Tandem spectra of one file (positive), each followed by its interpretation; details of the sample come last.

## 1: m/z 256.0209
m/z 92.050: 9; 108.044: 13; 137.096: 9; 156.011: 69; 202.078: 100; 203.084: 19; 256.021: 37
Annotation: Composition C9H10N3O2S2+; not identified further. Eluted at 337 s.

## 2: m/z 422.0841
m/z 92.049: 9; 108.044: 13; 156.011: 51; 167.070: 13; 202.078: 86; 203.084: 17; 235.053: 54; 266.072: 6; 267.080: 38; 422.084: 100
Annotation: C18H20N3O5S2+; most likely C18H19N3O5S2 as [M+H]+. No structure assigned. Likely class: Benzene and substituted derivatives. (p = 0.73). Eluted at 323 s.
Peaks: m/z 92.049 C6H6N+; m/z 108.044 C6H6NO+; m/z 156.011 C6H6NO2S+; m/z 167.070 C9H11O3+; m/z 235.053 C11H11N2O2S+; m/z 267.080 C12H15N2O3S+; m/z 422.084 C18H20N3O5S2+ precursor

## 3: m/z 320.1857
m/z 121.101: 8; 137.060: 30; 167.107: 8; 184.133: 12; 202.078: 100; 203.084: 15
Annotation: C18H26NO4+; most likely C18H25NO4 as [M+H]+. No structure assigned. (p = 0.77). Eluted at 372 s.
Peaks: m/z 121.101 C9H13+; m/z 137.060 C8H9O2+; m/z 167.107 C10H15O2+; m/z 184.133 C10H18NO2+

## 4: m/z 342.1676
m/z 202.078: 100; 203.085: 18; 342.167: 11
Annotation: C18H25NNaO4+; most likely C18H25NO4 as [M+Na]+. No structure assigned. Another ion of the same compound would help confirm this. (p = 0.71). Eluted at 373 s.

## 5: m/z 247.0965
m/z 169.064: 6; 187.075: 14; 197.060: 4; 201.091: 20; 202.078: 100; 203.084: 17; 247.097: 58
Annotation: Neutral losses: CH2O2 to 201.091, C2H4O2 to 187.075. Eluted at 348 s.

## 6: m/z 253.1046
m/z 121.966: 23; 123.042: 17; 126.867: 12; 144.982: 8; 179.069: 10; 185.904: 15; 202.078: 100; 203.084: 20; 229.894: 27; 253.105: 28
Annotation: Best ion formula, uncertain: C11H18NaO5+. Another ion of the same compound would help confirm this. Some main peaks are unassigned, so the spectrum may be mixed. Eluted at 406 s.

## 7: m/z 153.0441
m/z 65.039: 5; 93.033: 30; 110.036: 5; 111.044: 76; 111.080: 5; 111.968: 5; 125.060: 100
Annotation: Unknown. Eluted at 278 s.

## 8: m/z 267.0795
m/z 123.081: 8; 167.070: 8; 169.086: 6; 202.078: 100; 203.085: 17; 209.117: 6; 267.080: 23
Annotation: Fragments with one fitting formula: 167.070 C9H11O3+. Eluted at 322 s.

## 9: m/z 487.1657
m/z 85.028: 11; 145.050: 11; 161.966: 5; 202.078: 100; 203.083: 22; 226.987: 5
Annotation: Tentative formulas, best first: C22H33O8P2+ 0.08. Fragments with one fitting formula: 145.050 C6H9O4+, 85.028 C4H5O2+. Eluted at 357 s.

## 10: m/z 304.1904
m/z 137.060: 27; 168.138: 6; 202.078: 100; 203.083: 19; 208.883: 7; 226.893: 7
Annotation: Fragments with one fitting formula: 168.138 C10H18NO+, 137.060 C8H9O2+. Eluted at 356 s.

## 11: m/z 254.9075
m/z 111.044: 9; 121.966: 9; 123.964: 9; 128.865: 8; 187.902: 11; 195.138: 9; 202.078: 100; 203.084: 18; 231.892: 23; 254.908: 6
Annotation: Not annotated. Eluted at 302 s.

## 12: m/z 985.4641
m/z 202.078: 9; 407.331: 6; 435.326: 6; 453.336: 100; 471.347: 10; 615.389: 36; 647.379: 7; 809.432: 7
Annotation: Tentatively CC1(C(=O)OC2OC(CO)C(O)C(O)C2O)CCC2(C)CCC3(C)C(=CC(=O)C4C5(C)CCC(OC6OC(C(=O)O)C(O)C(O)C6OC6OC(C(=O)O)C(O)C(O)C6O)C(C)(C)C5CCC43C)C2C1 or a related isomer (C48H72O21, [M+H]+). (p = 0.52). Eluted at 362 s.
Possible structures for C48H72O21 [M+H]+ (probability): CC1(C(=O)OC2OC(CO)C(O)C(O)C2O)CCC2(C)CCC3(C)C(=CC(=O)C4C5(C)CCC(OC6OC(C(=O)O)C(O)C(O)C6OC6OC(C(=O)O)C(O)C(O)C6O)C(C)(C)C5CCC43C)C2C1 32%; CC1(C(=O)O)CCC2(C)CCC3(C)C(=CC(=O)C4C5(C)CCC(OC6OC(C(=O)O)C(O)C(O)C6OC6OC(C(=O)O)C(O)C(O)C6OC6OC(CO)C(O)C(O)C6O)C(C)(C)C5CCC43C)C2C1 6%; other 62%
Peaks: m/z 407.331 C29H43O+; m/z 435.326 C30H43O2+; m/z 453.336 C30H45O3+; m/z 471.347 C30H47O4+; m/z 615.389 C36H55O8+; m/z 647.379 C36H55O10+; m/z 809.432 C42H65O15+

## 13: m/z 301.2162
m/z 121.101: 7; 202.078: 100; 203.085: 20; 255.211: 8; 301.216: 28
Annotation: Composition C20H29O2+; not identified further. Another ion of the same compound would help confirm this. Some main peaks are unassigned, so the spectrum may be mixed. Eluted at 358 s.

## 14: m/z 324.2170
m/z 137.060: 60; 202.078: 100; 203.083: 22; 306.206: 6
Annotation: Best ion formula, uncertain: C18H30NO4+. Some main peaks are unassigned, so the spectrum may be mixed. Eluted at 370 s.

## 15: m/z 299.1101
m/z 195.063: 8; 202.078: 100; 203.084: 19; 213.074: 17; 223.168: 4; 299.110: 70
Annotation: Tentative formulas, best first: C18H19O2S+ 0.39. Eluted at 275 s.

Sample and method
Acquired on: Orbitrap Exploris 480
Method: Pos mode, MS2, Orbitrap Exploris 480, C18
Run type: blank
Study: DOM Interlab Ring Trial LCMS - Lab 26
